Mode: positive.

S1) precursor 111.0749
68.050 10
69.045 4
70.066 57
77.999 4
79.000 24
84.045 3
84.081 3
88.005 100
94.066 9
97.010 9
No formula scored well. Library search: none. RT = 1027 s

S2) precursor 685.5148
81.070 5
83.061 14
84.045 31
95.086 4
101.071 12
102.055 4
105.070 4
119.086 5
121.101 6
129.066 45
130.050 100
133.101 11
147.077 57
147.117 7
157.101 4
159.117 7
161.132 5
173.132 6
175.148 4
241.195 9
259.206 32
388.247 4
C41H69N2O6+; most likely C41H68N2O6 as [M+H]+. No structure assigned. Class: Carboxylic acids and derivatives. RT = 1070 s.
Fragment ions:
- 81.070 C6H9+
- 83.061 C4H7N2+
- 84.045 C4H6NO+
- 95.086 C7H11+
- 101.071 C4H9N2O+
- 102.055 C4H8NO2+
- 105.070 C8H9+
- 119.086 C9H11+
- 121.101 C9H13+
- 129.066 C5H9N2O2+
- 130.050 C5H8NO3+
- 133.101 C10H13+
- 147.077 C5H11N2O3+
- 147.117 C11H15+
- 157.101 C12H13+
- 159.117 C12H15+
- 161.132 C12H17+
- 173.132 C13H17+
- 175.148 C13H19+
- 241.195 C18H25+
- 259.206 C18H27O+
Ranked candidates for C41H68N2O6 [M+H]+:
- 0.43 CCCCCC=CCC=CCCCCCCCC(=O)OC(C)C=CCC=CCC=CCCCCCCCC(=O)NC(CCC(N)=O)C(=O)O
- 0.57 not listed

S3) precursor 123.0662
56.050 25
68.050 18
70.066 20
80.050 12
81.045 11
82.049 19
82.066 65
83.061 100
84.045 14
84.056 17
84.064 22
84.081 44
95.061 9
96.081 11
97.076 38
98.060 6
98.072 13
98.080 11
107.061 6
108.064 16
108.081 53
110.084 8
The ion is C5H7N4+. Possibly formed in the source. Much of the strong signal is not assigned to this ion. RT = 1125 s

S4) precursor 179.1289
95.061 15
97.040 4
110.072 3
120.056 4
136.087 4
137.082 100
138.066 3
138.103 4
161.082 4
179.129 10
C9H15N4+; most likely C9H14N4 as [M+H]+. No structure assigned. RT = 1125 s.
Fragment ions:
- 95.061 C5H7N2+
- 137.082 C6H9N4+
- 179.129 precursor

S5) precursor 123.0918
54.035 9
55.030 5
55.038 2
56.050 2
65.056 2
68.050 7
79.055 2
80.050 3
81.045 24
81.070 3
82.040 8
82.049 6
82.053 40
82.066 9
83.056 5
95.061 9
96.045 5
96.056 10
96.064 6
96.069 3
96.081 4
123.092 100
C7H11N2+; most likely C7H10N2 as [M+H]+. No structure assigned. RT = 1119 s.
Fragment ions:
- 54.035 C3H4N+
- 55.030 C2H3N2+
- 56.050 C3H6N+
- 68.050 C4H6N+
- 79.055 C6H7+
- 80.050 C5H6N+
- 81.045 C4H5N2+
- 81.070 C6H9+
- 82.066 C5H8N+
- 95.061 C5H7N2+
- 96.081 C6H10N+
- 123.092 precursor

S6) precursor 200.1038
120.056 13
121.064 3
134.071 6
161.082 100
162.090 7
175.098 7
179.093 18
By mass alone: 134.071 C7H8N3+. No formula scored well. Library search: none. RT = 1144 s

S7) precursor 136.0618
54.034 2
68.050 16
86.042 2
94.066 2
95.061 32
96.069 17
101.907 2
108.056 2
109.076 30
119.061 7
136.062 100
The ion is C5H6N5+. RT = 1048 s

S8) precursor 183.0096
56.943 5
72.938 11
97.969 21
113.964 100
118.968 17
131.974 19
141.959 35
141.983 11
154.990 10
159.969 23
Likely inorganic or metal-containing ion. RT = 1042 s

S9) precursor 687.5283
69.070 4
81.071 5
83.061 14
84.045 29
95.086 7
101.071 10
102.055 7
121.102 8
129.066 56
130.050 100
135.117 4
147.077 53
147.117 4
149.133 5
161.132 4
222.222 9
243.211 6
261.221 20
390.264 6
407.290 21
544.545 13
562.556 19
Tentatively CCCCCC=CCC=CCCCCCCCC(=O)OC(C)CCCC=CCC=CCCCCCCCC(=O)NC(CCC(N)=O)C(=O)O or a related isomer (C41H70N2O6, [M+H]+). Class: Carboxylic acids and derivatives. RT = 1058 s.
Fragment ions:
- 81.071 C6H9+
- 83.061 C4H7N2+
- 84.045 C4H6NO+
- 95.086 C7H11+
- 101.071 C4H9N2O+
- 102.055 C4H8NO2+
- 121.102 C9H13+
- 129.066 C5H9N2O2+
- 130.050 C5H8NO3+
- 147.077 C5H11N2O3+
- 149.133 C11H17+
- 222.222 C15H28N+
- 243.211 C18H27+
- 390.264 C23H36NO4+
- 407.290 C23H39N2O4+
Ranked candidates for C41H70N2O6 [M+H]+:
- 0.42 CCCCCC=CCC=CCCCCCCCC(=O)OC(C)CCCC=CCC=CCCCCCCCC(=O)NC(CCC(N)=O)C(=O)O
- 0.04 CCCCCC=CCC=CCCCCCCCC(=O)OC(C=CCC=CCCCCC)CCCCCCC(=O)NC(CCC(N)=O)C(=O)O (in silico)
- 0.54 not listed

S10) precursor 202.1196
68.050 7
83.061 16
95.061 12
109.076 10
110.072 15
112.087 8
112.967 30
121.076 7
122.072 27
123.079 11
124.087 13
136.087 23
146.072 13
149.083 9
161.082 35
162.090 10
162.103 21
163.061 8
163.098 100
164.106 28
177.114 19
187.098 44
By mass alone: 162.103 C9H12N3+, 146.072 C8H8N3+, 136.087 C7H10N3+, 124.087 C6H10N3+, 112.087 C5H10N3+, 110.072 C5H8N3+, 109.076 C6H9N2+, 95.061 C5H7N2+, 83.061 C4H7N2+, 68.050 C4H6N+. No formula scored well. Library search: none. RT = 1060 s

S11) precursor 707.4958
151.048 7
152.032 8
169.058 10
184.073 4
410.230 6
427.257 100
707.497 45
C41H68N2NaO6+; most likely C41H68N2O6 as [M+Na]+. No structure assigned. RT = 1066 s.
Fragment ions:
- 151.048 C5H8N2NaO2+
- 152.032 C5H7NNaO3+
- 169.058 C5H10N2NaO3+
- 410.230 C23H33NNaO4+
- 427.257 C23H36N2NaO4+
- 707.497 precursor
Ranked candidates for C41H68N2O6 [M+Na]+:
- 0.16 CCCCCC=CCC=CCCCCCCCC(=O)OC(C)C=CCC=CCC=CCCCCCCCC(=O)NC(CCC(N)=O)C(=O)O
- 0.09 CCC=CCC=CCC=CC(CCCCCCC(=O)NC(CCC(N)=O)C(=O)O)OC(=O)CCCCCCCC=CCC=CCCCCC (in silico)
- 0.75 not listed

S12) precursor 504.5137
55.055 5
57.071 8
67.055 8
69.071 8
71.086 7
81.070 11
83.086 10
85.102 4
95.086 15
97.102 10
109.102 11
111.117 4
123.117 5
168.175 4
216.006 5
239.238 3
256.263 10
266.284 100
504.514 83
Tentatively N-[(9Z,12Z)-octadeca-9,12-dienyl]hexadecanamide, CCCCCC=CCC=CCCCCCCCCNC(=O)CCCCCCCCCCCCCCC or a related isomer (C34H65NO, [M+H]+). RT = 1144 s.
Fragment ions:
- 55.055 C4H7+
- 57.071 C4H9+
- 67.055 C5H7+
- 69.071 C5H9+
- 71.086 C5H11+
- 81.070 C6H9+
- 83.086 C6H11+
- 95.086 C7H11+
- 97.102 C7H13+
- 109.102 C8H13+
- 123.117 C9H15+
- 266.284 C18H36N+
- 504.514 precursor
Ranked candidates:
- 0.54 N-[(9Z,12Z)-octadeca-9,12-dienyl]hexadecanamide, CCCCCC=CCC=CCCCCCCCCNC(=O)CCCCCCCCCCCCCCC as [M+H]+
- 0.05 N-[(Z)-18-hydroxyoctadec-9-enyl]hexadecanamide, CCCCCCCCCCCCCCCC(=O)NCCCCCCCCC=CCCCCCCCCO as [M+H-H2O]+
- 0.04 N-[(E,2S,3R)-3-hydroxyoctadec-4-en-2-yl]hexadecanamide, CCCCCCCCCCCCCC=CC(O)C(C)NC(=O)CCCCCCCCCCCCCCC as [M+H-H2O]+
- 0.37 not listed

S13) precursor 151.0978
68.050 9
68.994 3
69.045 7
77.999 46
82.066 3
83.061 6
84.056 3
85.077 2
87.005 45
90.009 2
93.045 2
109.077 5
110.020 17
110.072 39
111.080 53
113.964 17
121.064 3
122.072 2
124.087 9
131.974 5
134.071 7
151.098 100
The ion is C7H11N4+. RT = 1086 s

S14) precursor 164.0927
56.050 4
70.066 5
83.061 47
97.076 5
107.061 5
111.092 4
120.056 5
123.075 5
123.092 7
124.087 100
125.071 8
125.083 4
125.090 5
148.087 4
Ion formula probably C7H10N5+. Possibly formed in the source. RT = 1112 s.
Fragment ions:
- 70.066 C4H8N+
- 83.061 C4H7N2+
- 97.076 C5H9N2+
- 107.061 C6H7N2+
- 120.056 C6H6N3+
- 124.087 C6H10N3+

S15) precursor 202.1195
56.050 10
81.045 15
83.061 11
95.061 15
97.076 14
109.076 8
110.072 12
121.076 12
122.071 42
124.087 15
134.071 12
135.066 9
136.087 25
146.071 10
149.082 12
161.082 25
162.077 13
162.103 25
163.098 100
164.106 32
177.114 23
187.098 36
By mass alone: 162.103 C9H12N3+, 146.071 C8H8N3+, 136.087 C7H10N3+, 134.071 C7H8N3+, 124.087 C6H10N3+, 110.072 C5H8N3+, 109.076 C6H9N2+, 97.076 C5H9N2+, 95.061 C5H7N2+, 83.061 C4H7N2+, 81.045 C4H5N2+, 56.050 C3H6N+. No formula scored well. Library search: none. RT = 1114 s

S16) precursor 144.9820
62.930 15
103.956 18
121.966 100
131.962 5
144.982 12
Likely inorganic or metal-containing ion. RT = 1038 s

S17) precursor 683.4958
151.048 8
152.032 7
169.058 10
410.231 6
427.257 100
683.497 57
C39H68N2NaO6+; most likely C39H68N2O6 as [M+Na]+. No structure assigned. This ion alone may not settle the call. RT = 1122 s.
Fragment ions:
- 151.048 C5H8N2NaO2+
- 152.032 C5H7NNaO3+
- 169.058 C5H10N2NaO3+
- 410.231 C23H33NNaO4+
- 427.257 C23H36N2NaO4+
- 683.497 precursor

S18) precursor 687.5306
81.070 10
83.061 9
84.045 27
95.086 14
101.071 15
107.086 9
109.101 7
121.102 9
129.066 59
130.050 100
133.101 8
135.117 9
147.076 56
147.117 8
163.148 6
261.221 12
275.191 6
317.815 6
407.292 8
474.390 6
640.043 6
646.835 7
Tentatively CCCCCC=CCC=CCCCCCCCC(=O)OC(C)CCCC=CCC=CCCCCCCCC(=O)NC(CCC(N)=O)C(=O)O or a related isomer (C41H70N2O6, [M+H]+). Class: Carboxylic acids and derivatives. RT = 1105 s.
Fragment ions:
- 81.070 C6H9+
- 83.061 C4H7N2+
- 84.045 C4H6NO+
- 95.086 C7H11+
- 101.071 C4H9N2O+
- 107.086 C8H11+
- 109.101 C8H13+
- 121.102 C9H13+
- 129.066 C5H9N2O2+
- 130.050 C5H8NO3+
- 133.101 C10H13+
- 135.117 C10H15+
- 147.076 C5H11N2O3+
- 147.117 C11H15+
- 163.148 C12H19+
- 261.221 C18H29O+
- 407.292 C23H39N2O4+
Ranked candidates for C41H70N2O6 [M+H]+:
- 0.42 CCCCCC=CCC=CCCCCCCCC(=O)OC(C)CCCC=CCC=CCCCCCCCC(=O)NC(CCC(N)=O)C(=O)O
- 0.04 CCCCCC=CCC=CCCCCCCCC(=O)OC(C=CCC=CCCCCC)CCCCCCC(=O)NC(CCC(N)=O)C(=O)O (in silico)
- 0.54 not listed

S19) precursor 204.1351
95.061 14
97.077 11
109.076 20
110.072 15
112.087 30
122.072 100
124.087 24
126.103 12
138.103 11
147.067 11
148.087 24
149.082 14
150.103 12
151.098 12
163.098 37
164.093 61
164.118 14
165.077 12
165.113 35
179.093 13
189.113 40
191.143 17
By mass alone: 164.118 C9H14N3+, 150.103 C8H12N3+, 148.087 C8H10N3+, 138.103 C7H12N3+, 126.103 C6H12N3+, 112.087 C5H10N3+, 97.077 C5H9N2+. No formula scored well. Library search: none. RT = 1083 s

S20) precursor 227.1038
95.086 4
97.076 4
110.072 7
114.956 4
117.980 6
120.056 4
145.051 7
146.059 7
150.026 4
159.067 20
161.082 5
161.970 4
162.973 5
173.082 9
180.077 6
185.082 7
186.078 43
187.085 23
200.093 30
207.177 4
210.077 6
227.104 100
Losses from the precursor: NH3 to 210.077, HCN to 200.093. Formula candidates: C11H11N6+ 0.74. The first would be C11H10N6 as [M+H]+. Under C11H11N6+: assigned ions: 210.077 C11H8N5+, 200.093 C10H10N5+, 186.078 C9H8N5+, 185.082 C10H9N4+, 173.082 C9H9N4+, 161.082 C8H9N4+, 159.067 C8H7N4+, 145.051 C7H5N4+, 120.056 C6H6N3+, 110.072 C5H8N3+. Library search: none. RT = 1141 s

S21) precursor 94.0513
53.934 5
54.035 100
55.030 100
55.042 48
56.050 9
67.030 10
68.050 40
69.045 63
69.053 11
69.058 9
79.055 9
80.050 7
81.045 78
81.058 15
By mass alone: 81.045 C4H5N2+, 80.050 C5H6N+, 67.030 C3H3N2+, 56.050 C3H6N+, 55.030 C2H3N2+, 54.035 C3H4N+. No formula scored well. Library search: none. RT = 1131 s

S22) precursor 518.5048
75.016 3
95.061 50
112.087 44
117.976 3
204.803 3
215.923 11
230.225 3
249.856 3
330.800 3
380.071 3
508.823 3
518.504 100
Tentatively CCCCCCCCCCCCCCCCCCCCCCCCCCCC(=O)NCCc1c[nH]cn1 or a related isomer (C33H63N3O, [M+H]+). Class: Fatty Acyls. A better scan would help confirm this. RT = 1022 s.
Fragment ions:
- 95.061 C5H7N2+
- 112.087 C5H10N3+
- 518.504 precursor
Ranked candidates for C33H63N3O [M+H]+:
- 0.54 CCCCCCCCCCCCCCCCCCCCCCCCCCCC(=O)NCCc1c[nH]cn1
- 0.46 not listed

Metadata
Instrument: Q Exactive
Sample: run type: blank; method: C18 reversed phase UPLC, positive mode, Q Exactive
Project: Massive Cotton pos gutcontent faeces
